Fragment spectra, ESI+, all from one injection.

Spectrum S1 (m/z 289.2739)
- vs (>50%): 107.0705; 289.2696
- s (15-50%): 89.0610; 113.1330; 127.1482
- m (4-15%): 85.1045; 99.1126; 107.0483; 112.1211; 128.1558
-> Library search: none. Candidate ion formulas, none certain: C17H37O3+ (score 0.29, explains 46%). Low-mass fragments fit 127.1482 C9H19+, 113.1330 C8H17+, 89.0610 C4H9O2+. Often a marker: 89.0610 (polyethylene glycol unit); isomers are possible. tR 399 s.

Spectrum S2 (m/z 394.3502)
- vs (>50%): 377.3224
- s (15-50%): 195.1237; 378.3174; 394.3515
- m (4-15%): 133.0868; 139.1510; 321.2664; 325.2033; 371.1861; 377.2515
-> The ion is C21H48NO5+. Class: Organooxygen compounds. A better scan would help confirm this. (p = 0.97). tR 403 s.
Peak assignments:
- 195.1237 C8H19O5+
- 321.2664 C17H37O5+
- 377.3224 C21H45O5+
- 378.3174 C20H44NO5+
- 394.3515 precursor

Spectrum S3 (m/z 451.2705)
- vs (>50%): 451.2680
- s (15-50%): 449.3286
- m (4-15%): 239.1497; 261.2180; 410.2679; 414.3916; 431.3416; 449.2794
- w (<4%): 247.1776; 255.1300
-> Tentative composition C23H40NaO7+. Another ion of the same compound would help confirm this. tR 426 s.

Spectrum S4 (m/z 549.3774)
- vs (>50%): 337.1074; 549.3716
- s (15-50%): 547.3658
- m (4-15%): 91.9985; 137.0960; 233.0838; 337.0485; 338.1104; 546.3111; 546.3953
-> Tentative composition C32H53O7+. tR 433 s.

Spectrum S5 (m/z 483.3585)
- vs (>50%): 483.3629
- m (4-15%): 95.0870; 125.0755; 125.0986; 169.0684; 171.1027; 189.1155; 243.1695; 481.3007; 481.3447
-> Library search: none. No formula scored well. Low-mass fragments fit 95.0870 C7H11+. tR 466 s.

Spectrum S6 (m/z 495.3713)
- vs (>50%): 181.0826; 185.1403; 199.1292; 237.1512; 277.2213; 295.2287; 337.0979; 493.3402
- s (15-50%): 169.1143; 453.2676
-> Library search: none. No formula scored well. tR 471 s.

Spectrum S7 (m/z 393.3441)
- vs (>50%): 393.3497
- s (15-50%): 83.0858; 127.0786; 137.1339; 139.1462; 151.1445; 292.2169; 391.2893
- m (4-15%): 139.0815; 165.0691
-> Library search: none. Candidate ion formulas, none certain: C24H45N2O2+ (score 0.10, explains 43%). Low-mass fragments fit 139.1462 C10H19+, 137.1339 C10H17+, 83.0858 C6H11+. tR 496 s.

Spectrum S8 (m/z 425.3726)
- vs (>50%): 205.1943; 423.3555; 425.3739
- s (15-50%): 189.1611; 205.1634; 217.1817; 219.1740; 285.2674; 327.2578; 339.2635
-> The ion is C30H49O+. A better scan would help confirm this. Some main peaks are unassigned, so the spectrum may be mixed. tR 501 s.

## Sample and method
Source given for the study: environmental samples
Mass spectrometer: maXis
Treatment: cadaver decomposition
Method: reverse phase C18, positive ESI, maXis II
Setting: semi-arid steppe facility
Material: soil swab near human cadaver
Data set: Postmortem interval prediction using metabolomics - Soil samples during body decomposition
